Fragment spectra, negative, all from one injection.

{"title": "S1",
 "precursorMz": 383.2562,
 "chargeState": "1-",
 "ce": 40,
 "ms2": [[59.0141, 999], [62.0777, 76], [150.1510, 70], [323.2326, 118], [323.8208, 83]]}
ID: Formula candidates: C20H35N2O5- (46% of fragment height). Retention time: 676 s.

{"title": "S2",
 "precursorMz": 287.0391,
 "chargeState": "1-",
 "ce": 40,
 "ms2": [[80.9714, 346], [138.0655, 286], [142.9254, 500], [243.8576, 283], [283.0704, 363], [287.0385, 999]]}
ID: Likely inorganic or metal-containing ion. Retention time: 651 s.

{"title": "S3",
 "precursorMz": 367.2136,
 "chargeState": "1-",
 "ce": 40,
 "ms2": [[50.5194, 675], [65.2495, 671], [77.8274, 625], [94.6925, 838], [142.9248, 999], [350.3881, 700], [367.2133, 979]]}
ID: Tentative composition C20H31O6-. A better scan would help confirm this. Some main peaks are unassigned, so the spectrum may be mixed. Retention time: 667 s.

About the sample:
Species: Mus musculus
Mass spectrometer: Thermo Q Exactive HF hybrid Orbitrap
Preparation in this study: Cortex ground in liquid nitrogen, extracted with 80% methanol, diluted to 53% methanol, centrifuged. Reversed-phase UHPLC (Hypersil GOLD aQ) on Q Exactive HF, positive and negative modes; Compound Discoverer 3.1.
Sample: material: anterior cingulate cortex; genotype: FMR1 knockout; sample source: Anterior Cingulate Cortex; treatment: KO; chromatography: Reversed phase; Thermo Hypersil GOLD aQ (100 x 2.1mm,1.9um)
Dataset: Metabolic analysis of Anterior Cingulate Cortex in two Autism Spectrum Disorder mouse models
